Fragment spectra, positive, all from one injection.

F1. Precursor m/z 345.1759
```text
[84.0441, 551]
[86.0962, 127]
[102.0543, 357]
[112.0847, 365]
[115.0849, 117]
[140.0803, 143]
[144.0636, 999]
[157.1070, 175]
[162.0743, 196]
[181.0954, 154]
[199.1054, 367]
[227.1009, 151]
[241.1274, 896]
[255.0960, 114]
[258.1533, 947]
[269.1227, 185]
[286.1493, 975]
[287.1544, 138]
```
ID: By mass alone: 115.0849 C5H11N2O+, 102.0543 C4H8NO2+, 86.0962 C5H12N+, 84.0441 C4H6NO+. Commonly read as 84.0441 (glutamate or glutamine fragment), though other structures fit. RT = 102 s

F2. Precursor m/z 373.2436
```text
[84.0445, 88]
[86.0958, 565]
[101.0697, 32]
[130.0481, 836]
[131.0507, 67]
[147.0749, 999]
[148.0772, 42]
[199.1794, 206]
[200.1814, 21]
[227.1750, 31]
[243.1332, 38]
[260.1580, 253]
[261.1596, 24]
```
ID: Tentatively Ile-Ile-Gln, CCC(C)C(N)C(=O)NC(C(=O)NC(CCC(N)=O)C(=O)O)C(C)CC or a related isomer (C17H32N4O5, [M+H]+). Likely class: Polypeptides. RT = 66 s.
Ranked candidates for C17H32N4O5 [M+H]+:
- Leu-Leu-Gln, CC(C)CC(N)C(=O)NC(CC(C)C)C(=O)NC(CCC(N)=O)C(=O)O 12%
- Ile-Ile-Gln, CCC(C)C(N)C(=O)NC(C(=O)NC(CCC(N)=O)C(=O)O)C(C)CC 9%
- Leu-Ile-Gln, CCC(C)C(NC(=O)C(N)CC(C)C)C(=O)NC(CCC(N)=O)C(=O)O 8%
- Ile-Leu-Gln, CCC(C)C(N)C(=O)NC(CC(C)C)C(=O)NC(CCC(N)=O)C(=O)O 7%
- none of these 64%
Annotated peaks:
- 84.0445 = C4H6NO+
- 86.0958 = C5H12N+
- 130.0481 = C5H8NO3+
- 147.0749 = C5H11N2O3+
- 199.1794 = C11H23N2O+ (loss of C6H10N2O4)
- 260.1580 = C11H22N3O4+ (loss of C6H11NO)

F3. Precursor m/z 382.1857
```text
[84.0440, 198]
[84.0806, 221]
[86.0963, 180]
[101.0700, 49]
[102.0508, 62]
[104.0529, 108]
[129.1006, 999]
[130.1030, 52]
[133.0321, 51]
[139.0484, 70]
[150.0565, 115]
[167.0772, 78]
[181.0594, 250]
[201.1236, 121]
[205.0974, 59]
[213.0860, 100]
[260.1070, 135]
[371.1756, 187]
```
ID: By mass alone: 86.0963 C5H12N+, 84.0806 C5H10N+, 84.0440 C4H6NO+. Commonly read as 86.0963 (leucine or isoleucine immonium), 84.0806 (lysine or pipecolate immonium), 84.0440 (glutamate or glutamine fragment), though other structures fit. RT = 120 s

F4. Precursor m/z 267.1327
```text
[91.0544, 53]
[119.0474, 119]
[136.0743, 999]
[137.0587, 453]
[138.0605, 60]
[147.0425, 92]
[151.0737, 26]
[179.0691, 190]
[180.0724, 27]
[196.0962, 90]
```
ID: Tentatively COC(=O)C(Cc1ccc(O)cc1)NC(=O)C(C)N or a related isomer (C13H18N2O4, [M+H]+). Likely class: Carboxylic acids and derivatives. RT = 82 s.
Ranked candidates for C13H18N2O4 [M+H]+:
- COC(=O)C(Cc1ccc(O)cc1)NC(=O)C(C)N 61%
- CNCC(=O)NC(Cc1ccc(O)cc1)C(=O)OC 4%
- none of these 35%
Annotated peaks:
- 91.0544 = C7H7+ (loss of C6H12N2O4)
- 119.0474 = C8H7O+ (loss of C5H12N2O3)
- 137.0587 = C8H9O2+ (loss of C5H10N2O2)
- 147.0425 = C9H7O2+ (loss of C4H12N2O2)
- 179.0691 = C10H11O3+ (loss of C3H8N2O)
- 196.0962 = C10H14NO3+ (loss of C3H5NO)

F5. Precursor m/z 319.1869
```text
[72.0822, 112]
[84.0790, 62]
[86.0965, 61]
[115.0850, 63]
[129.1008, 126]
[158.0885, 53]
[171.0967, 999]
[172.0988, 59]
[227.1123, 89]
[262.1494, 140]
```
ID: By mass alone: 115.0850 C5H11N2O+, 86.0965 C5H12N+, 84.0790 C5H10N+. RT = 123 s

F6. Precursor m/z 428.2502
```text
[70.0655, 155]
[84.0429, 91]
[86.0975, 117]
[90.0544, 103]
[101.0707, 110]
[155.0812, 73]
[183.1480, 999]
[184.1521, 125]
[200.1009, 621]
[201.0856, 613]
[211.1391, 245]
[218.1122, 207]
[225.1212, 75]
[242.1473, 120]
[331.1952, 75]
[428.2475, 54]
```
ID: Tentatively CC(C)CC(NC(=O)C1CCCN1)C(=O)NC(CCC(N)=O)C(=O)NC(C)C(=O)O or a related isomer (C19H33N5O6, [M+H]+). Likely class: Polypeptides. RT = 62 s.
Ranked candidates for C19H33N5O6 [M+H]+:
- CC(C)CC(NC(=O)C1CCCN1)C(=O)NC(CCC(N)=O)C(=O)NC(C)C(=O)O 32%
- CCC(C)C(NC(=O)C1CCCN1)C(=O)NC(CCC(N)=O)C(=O)NC(C)C(=O)O 25%
- none of these 43%
Annotated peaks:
- 70.0655 = C4H8N+
- 84.0429 = C4H6NO+
- 90.0544 = C3H8NO2+
- 101.0707 = C4H9N2O+
- 155.0812 = C7H11N2O2+
- 183.1480 = C10H19N2O+
- 200.1009 = C8H14N3O3+
- 201.0856 = C8H13N2O4+
- 211.1391 = C6H19N4O4+
- 218.1122 = C8H16N3O4+
- 225.1212 = C11H17N2O3+
- 242.1473 = C11H20N3O3+ (loss of C8H14N2O3)
- 331.1952 = C14H27N4O5+ (loss of C5H7NO)
- 428.2475 = C19H34N5O6+ precursor

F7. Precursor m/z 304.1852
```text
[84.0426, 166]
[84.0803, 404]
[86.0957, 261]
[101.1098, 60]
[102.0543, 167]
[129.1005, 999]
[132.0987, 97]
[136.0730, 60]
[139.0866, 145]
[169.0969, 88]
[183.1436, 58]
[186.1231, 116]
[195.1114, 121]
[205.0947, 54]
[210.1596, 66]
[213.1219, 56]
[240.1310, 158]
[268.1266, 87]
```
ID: Ion C13H26N3O5+, likely [M+H]+ of C13H25N3O5; structure open. Likely class: Polypeptides. This scan alone may not settle the call. RT = 70 s.
Ranked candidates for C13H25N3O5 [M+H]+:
- Ala-Thr-Leu, CC(C)CC(NC(=O)C(NC(=O)C(C)N)C(C)O)C(=O)O 10%
- Thr-Ala-Leu, CC(C)CC(NC(=O)C(C)NC(=O)C(N)C(C)O)C(=O)O 5%
- Ala-Thr-Ile, CCC(C)C(NC(=O)C(NC(=O)C(C)N)C(C)O)C(=O)O 4%
- none of these 81%
Annotated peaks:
- 84.0426 = C4H6NO+
- 84.0803 = C5H10N+
- 86.0957 = C5H12N+
- 102.0543 = C4H8NO2+
- 195.1114 = C10H15N2O2+ (loss of C3H11NO3)
- 205.0947 = C11H13N2O2+ (loss of C2H13NO3)
- 210.1596 = C11H20N3O+ (loss of C2H6O4)
- 213.1219 = C10H17N2O3+ (loss of C3H9NO2)
- 240.1310 = C11H18N3O3+ (loss of C2H8O2)

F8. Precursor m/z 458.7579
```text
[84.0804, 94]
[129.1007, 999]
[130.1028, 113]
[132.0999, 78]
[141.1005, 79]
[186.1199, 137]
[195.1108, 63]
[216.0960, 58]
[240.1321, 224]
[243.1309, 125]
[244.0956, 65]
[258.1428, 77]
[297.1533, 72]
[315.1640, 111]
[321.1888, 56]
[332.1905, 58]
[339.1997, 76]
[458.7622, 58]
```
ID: By mass alone: 84.0804 C5H10N+. RT = 68 s

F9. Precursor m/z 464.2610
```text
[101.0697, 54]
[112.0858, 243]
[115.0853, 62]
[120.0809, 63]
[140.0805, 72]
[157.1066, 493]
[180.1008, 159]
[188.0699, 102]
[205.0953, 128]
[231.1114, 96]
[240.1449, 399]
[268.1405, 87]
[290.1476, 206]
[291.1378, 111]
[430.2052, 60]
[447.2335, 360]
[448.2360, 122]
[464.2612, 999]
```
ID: Ion C21H34N7O5+, likely [M+H]+ of C21H33N7O5; structure open. RT = 104 s.
Annotated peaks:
- 101.0697 = C4H9N2O+
- 112.0858 = C5H10N3+
- 115.0853 = C5H11N2O+
- 140.0805 = C6H10N3O+
- 157.1066 = C6H13N4O+
- 180.1008 = C10H14NO2+
- 188.0699 = C11H10NO2+
- 205.0953 = C11H13N2O2+
- 231.1114 = C13H15N2O2+
- 268.1405 = C16H18N3O+ (loss of C5H16N4O4)
- 290.1476 = C15H20N3O3+ (loss of C6H14N4O2)
- 291.1378 = C9H19N6O5+ (loss of C12H15N)
- 447.2335 = C21H31N6O5+ (loss of NH3)
- 464.2612 = C21H34N7O5+ precursor

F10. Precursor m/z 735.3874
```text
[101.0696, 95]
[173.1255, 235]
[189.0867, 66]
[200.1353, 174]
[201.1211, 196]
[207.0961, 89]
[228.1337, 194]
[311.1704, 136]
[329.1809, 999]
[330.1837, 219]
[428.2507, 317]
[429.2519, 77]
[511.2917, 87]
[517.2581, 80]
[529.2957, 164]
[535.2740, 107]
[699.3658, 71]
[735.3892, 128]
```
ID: Tentative composition C30H55N8O13+. RT = 111 s.
Annotated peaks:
- 101.0696 = C4H9N2O+
- 189.0867 = C8H9N6+
- 201.1211 = C9H17N2O3+
- 699.3658 = C30H51N8O11+ (loss of 2 H2O)
- 735.3892 = C30H55N8O13+ precursor

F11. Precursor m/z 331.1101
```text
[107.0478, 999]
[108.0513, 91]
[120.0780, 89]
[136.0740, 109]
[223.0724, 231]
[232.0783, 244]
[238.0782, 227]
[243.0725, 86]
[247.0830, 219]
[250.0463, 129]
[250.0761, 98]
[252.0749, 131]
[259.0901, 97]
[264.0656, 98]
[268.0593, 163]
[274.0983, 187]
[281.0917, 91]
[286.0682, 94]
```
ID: Ion C17H19N2O3S+, likely [M+H]+ of C17H18N2O3S; structure open. This scan alone may not settle the call. RT = 139 s.
Annotated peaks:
- 107.0478 = C7H7O+
- 223.0724 = C15H11O2+ (loss of C2H8N2OS)
- 232.0783 = C13H14NOS+ (loss of C4H5NO2)
- 243.0725 = C13H11N2O3+ (loss of C4H8S)
- 247.0830 = C16H11N2O+ (loss of CH8O2S)
- 264.0656 = C13H14NO3S+ (loss of C4H5N)
- 281.0917 = C13H17N2O3S+ (loss of C4H2)

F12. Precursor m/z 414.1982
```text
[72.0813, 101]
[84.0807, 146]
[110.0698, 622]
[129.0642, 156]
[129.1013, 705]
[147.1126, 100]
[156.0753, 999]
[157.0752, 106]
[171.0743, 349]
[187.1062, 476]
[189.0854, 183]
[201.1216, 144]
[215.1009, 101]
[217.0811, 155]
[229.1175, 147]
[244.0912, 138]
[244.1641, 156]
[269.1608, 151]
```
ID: By mass alone: 84.0807 C5H10N+, 72.0813 C4H10N+. RT = 128 s

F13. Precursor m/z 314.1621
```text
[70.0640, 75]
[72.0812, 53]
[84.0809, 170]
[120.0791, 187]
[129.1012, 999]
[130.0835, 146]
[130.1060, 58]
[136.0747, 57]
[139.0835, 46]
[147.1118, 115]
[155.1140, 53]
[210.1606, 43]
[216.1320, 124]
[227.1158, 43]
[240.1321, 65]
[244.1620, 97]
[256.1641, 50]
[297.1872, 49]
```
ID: By mass alone: 84.0809 C5H10N+, 72.0812 C4H10N+, 70.0640 C4H8N+. Commonly read as 84.0809 (lysine or pipecolate immonium), though other structures fit. RT = 133 s

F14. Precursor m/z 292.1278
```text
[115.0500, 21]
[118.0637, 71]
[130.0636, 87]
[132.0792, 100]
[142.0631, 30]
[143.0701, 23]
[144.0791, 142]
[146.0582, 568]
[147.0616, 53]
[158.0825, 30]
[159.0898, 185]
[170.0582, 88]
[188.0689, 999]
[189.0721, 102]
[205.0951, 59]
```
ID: Tentatively NC(CO)C(=O)NC(Cc1c[nH]c2ccccc12)C(=O)O or a related isomer (C14H17N3O4, [M+H]+). Likely class: Carboxylic acids and derivatives. RT = 93 s.
Ranked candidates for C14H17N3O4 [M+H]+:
- NC(CO)C(=O)NC(Cc1c[nH]c2ccccc12)C(=O)O 68%
- none of these 32%
Annotated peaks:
- 118.0637 = C8H8N+ (loss of C6H10N2O4)
- 130.0636 = C9H8N+ (loss of C5H10N2O4)
- 132.0792 = C9H10N+ (loss of C5H8N2O4)
- 144.0791 = C10H10N+ (loss of C4H8N2O4)
- 146.0582 = C9H8NO+ (loss of C5H10N2O3)
- 159.0898 = C10H11N2+ (loss of C4H7NO4)
- 170.0582 = C11H8NO+ (loss of C3H10N2O3)
- 188.0689 = C11H10NO2+ (loss of C3H8N2O2)
- 205.0951 = C11H13N2O2+ (loss of C3H5NO2)

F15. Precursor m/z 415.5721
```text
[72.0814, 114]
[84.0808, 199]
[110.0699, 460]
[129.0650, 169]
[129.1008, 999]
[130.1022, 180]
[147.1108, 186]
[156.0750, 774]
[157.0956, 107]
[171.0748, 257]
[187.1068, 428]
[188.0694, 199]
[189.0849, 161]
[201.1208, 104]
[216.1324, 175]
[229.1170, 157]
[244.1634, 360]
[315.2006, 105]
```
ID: By mass alone: 84.0808 C5H10N+. Commonly read as 84.0808 (lysine or pipecolate immonium), though other structures fit. RT = 126 s

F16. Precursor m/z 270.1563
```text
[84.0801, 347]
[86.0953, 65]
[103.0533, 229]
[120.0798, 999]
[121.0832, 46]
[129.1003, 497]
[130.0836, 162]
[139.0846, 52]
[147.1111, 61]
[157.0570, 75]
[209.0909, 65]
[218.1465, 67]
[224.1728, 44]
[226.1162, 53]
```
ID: By mass alone: 120.0798 C8H10N+, 103.0533 C8H7+, 86.0953 C5H12N+, 84.0801 C5H10N+. Commonly read as 120.0798 (phenylalanine immonium), 84.0801 (lysine or pipecolate immonium), though other structures fit. RT = 105 s

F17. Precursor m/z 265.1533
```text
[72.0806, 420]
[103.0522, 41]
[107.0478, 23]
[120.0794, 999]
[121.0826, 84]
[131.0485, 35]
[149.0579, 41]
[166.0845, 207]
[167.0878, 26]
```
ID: Ion C14H21N2O3+, likely [M+H]+ of C14H20N2O3; structure open. Likely class: Carboxylic acids and derivatives. RT = 131 s.
Ranked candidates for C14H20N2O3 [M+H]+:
- Valylphenylalanine, CC(C)C(N)C(=O)NC(Cc1ccccc1)C(=O)O 10%
- none of these 90%
Annotated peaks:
- 72.0806 = C4H10N+ (loss of C10H11NO3)
- 103.0522 = C8H7+ (loss of C6H14N2O3)
- 120.0794 = C8H10N+ (loss of C6H11NO3)
- 149.0579 = C9H9O2+ (loss of C5H12N2O)
- 166.0845 = C9H12NO2+ (loss of C5H9NO)

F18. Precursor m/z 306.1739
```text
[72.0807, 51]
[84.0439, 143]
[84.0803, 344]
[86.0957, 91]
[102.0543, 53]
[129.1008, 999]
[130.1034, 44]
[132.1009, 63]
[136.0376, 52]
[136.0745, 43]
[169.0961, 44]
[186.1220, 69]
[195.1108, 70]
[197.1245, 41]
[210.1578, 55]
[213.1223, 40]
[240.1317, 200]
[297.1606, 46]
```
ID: By mass alone: 102.0543 C4H8NO2+, 86.0957 C5H12N+, 84.0803 C5H10N+, 84.0439 C4H6NO+, 72.0807 C4H10N+. Commonly read as 84.0803 (lysine or pipecolate immonium), though other structures fit. RT = 69 s

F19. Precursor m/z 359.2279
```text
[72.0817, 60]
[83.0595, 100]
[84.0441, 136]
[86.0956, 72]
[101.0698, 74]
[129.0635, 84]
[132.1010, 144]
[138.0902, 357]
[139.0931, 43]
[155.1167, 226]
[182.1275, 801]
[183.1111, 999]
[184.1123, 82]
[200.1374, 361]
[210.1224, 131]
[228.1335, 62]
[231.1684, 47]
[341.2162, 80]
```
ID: Tentatively Gln-Val-Leu, CC(C)CC(NC(=O)C(NC(=O)C(N)CCC(N)=O)C(C)C)C(=O)O or a related isomer (C16H30N4O5, [M+H]+). Likely class: Carboxylic acids and derivatives. RT = 139 s.
Ranked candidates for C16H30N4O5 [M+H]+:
- Gln-Val-Leu, CC(C)CC(NC(=O)C(NC(=O)C(N)CCC(N)=O)C(C)C)C(=O)O 37%
- Gln-Val-Ile, CCC(C)C(NC(=O)C(NC(=O)C(N)CCC(N)=O)C(C)C)C(=O)O 11%
- none of these 52%
Annotated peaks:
- 83.0595 = C4H7N2+
- 84.0441 = C4H6NO+
- 86.0956 = C5H12N+
- 101.0698 = C4H9N2O+
- 129.0635 = C5H9N2O2+
- 132.1010 = C6H14NO2+
- 138.0902 = C8H12NO+
- 155.1167 = C8H15N2O+
- 182.1275 = C9H16N3O+ (loss of C7H15NO4)
- 183.1111 = C9H15N2O2+ (loss of C7H16N2O3)
- 200.1374 = C9H18N3O2+ (loss of C7H13NO3)
- 210.1224 = C10H16N3O2+ (loss of C6H15NO3)
- 231.1684 = C11H23N2O3+ (loss of C5H8N2O2)
- 341.2162 = C16H29N4O4+ (loss of H2O)

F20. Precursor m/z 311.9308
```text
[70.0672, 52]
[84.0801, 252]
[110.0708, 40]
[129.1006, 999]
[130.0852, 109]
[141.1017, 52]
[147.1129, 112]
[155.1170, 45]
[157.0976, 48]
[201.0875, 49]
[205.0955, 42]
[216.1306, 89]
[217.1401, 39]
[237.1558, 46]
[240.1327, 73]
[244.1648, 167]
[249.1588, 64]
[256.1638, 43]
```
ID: By mass alone: 84.0801 C5H10N+. Commonly read as 84.0801 (lysine or pipecolate immonium), though other structures fit. RT = 128 s

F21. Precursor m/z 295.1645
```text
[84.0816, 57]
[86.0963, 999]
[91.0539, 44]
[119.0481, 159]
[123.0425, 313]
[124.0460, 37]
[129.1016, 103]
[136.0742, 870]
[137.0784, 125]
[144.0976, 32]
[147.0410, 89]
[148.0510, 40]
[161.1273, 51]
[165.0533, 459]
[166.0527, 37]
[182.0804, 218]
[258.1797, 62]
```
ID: Tentatively H-Leu-Tyr-OH, CC(C)CC(N)C(=O)NC(Cc1ccc(O)cc1)C(=O)O or a related isomer (C15H22N2O4, [M+H]+). Likely class: Carboxylic acids and derivatives. RT = 82 s.
Ranked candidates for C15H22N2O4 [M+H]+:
- H-Leu-Tyr-OH, CC(C)CC(N)C(=O)NC(Cc1ccc(O)cc1)C(=O)O 57%
- Ile-Tyr, CCC(C)C(N)C(=O)NC(Cc1ccc(O)cc1)C(=O)O 9%
- none of these 34%
Annotated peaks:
- 86.0963 = C5H12N+
- 91.0539 = C7H7+
- 119.0481 = C8H7O+ (loss of C7H16N2O3)
- 123.0425 = C7H7O2+ (loss of C8H16N2O2)
- 161.1273 = C7H17N2O2+ (loss of C8H6O2)
- 165.0533 = C9H9O3+ (loss of C6H14N2O)
- 182.0804 = C9H12NO3+ (loss of C6H11NO)

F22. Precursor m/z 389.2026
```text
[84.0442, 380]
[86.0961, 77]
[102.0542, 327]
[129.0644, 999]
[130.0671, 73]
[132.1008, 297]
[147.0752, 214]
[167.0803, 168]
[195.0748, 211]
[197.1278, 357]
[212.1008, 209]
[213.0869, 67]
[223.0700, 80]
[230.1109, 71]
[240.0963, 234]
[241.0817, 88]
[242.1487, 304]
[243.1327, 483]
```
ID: Tentatively Glu-Gln-Leu, CC(C)CC(NC(=O)C(CCC(N)=O)NC(=O)C(N)CCC(=O)O)C(=O)O or a related isomer (C16H28N4O7, [M+H]+). Likely class: Carboxylic acids and derivatives. RT = 62 s.
Ranked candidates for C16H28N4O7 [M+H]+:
- Glu-Gln-Leu, CC(C)CC(NC(=O)C(CCC(N)=O)NC(=O)C(N)CCC(=O)O)C(=O)O 24%
- Glu-Gln-Ile, CCC(C)C(NC(=O)C(CCC(N)=O)NC(=O)C(N)CCC(=O)O)C(=O)O 6%
- Gln-Glu-Leu, CC(C)CC(NC(=O)C(CCC(=O)O)NC(=O)C(N)CCC(N)=O)C(=O)O 3%
- none of these 67%
Annotated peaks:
- 84.0442 = C4H6NO+
- 86.0961 = C5H12N+
- 102.0542 = C4H8NO2+
- 129.0644 = C5H9N2O2+
- 132.1008 = C6H14NO2+
- 147.0752 = C5H11N2O3+
- 167.0803 = C8H11N2O2+
- 195.0748 = C9H11N2O3+ (loss of C7H18N2O4)
- 197.1278 = C10H17N2O2+ (loss of C6H12N2O5)
- 212.1008 = C9H14N3O3+ (loss of C7H15NO4)
- 230.1109 = C9H16N3O4+ (loss of C7H13NO3)
- 240.0963 = C10H14N3O4+ (loss of C6H15NO3)
- 243.1327 = C11H19N2O4+ (loss of C5H10N2O3)

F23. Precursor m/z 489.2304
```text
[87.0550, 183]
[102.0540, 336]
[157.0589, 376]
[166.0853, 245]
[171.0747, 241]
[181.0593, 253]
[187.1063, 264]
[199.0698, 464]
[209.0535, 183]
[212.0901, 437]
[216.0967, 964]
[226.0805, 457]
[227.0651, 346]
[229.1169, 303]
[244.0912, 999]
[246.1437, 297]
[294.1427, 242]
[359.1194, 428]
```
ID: Tentatively CCC(C)C(NC(=O)C(CC(N)=O)NC(=O)C(CCC(=O)O)NC(=O)C(N)CC(N)=O)C(=O)O or a related isomer (C19H32N6O9, [M+H]+). RT = 61 s.
Ranked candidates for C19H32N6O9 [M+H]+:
- CCC(C)C(NC(=O)C(CC(N)=O)NC(=O)C(CCC(=O)O)NC(=O)C(N)CC(N)=O)C(=O)O 25%
- CC(C)CC(NC(=O)C(CC(N)=O)NC(=O)C(CCC(=O)O)NC(=O)C(N)CC(N)=O)C(=O)O (in silico) 8%
- none of these 67%
Annotated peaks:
- 87.0550 = C3H7N2O+
- 102.0540 = C4H8NO2+
- 157.0589 = C6H9N2O3+
- 166.0853 = C9H12NO2+
- 171.0747 = C7H11N2O3+
- 181.0593 = C8H9N2O3+
- 187.1063 = C8H15N2O3+
- 216.0967 = C8H14N3O4+
- 226.0805 = C9H12N3O4+
- 244.0912 = C9H14N3O5+
- 294.1427 = C14H20N3O4+ (loss of C5H13N3O5)

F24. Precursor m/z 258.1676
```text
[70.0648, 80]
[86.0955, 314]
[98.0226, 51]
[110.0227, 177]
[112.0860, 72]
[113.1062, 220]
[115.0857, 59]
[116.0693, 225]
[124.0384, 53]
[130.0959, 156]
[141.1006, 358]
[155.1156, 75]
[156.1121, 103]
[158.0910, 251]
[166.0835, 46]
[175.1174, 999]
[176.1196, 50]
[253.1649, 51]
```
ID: Tentative composition C13H24NO4+. This spectrum alone may not be enough to confirm it. RT = 126 s.
Ranked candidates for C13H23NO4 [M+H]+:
- 4-oxo-4-(2,2,6,6-tetramethylpiperidin-4-yl)oxybutanoic acid, CC1(C)CC(OC(=O)CCC(=O)O)CC(C)(C)N1 26%
- none of these 74%
Annotated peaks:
- 70.0648 = C4H8N+ (loss of C9H16O4)
- 86.0955 = C5H12N+ (loss of C8H12O4)
- 98.0226 = C4H4NO2+ (loss of C9H20O2)
- 110.0227 = C5H4NO2+ (loss of C8H20O2)
- 116.0693 = C5H10NO2+ (loss of C8H14O2)
- 124.0384 = C6H6NO2+ (loss of C7H18O2)

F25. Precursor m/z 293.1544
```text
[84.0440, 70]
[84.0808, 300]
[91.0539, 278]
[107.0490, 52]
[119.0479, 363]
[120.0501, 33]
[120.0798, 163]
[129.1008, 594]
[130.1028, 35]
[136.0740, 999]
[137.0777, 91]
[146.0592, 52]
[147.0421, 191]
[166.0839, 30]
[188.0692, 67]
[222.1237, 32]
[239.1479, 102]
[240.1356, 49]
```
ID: By mass alone: 107.0490 C7H7O+, 91.0539 C7H7+, 84.0808 C5H10N+, 84.0440 C4H6NO+. Commonly read as 91.0539 (benzyl or tropylium), 84.0808 (lysine or pipecolate immonium), though other structures fit. RT = 97 s

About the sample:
Sample origin: Mus musculus
Acquired on: impact
Sample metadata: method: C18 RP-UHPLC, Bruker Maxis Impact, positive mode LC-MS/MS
Keywords: GNPS, Metabolomics, mus musculus
Accession: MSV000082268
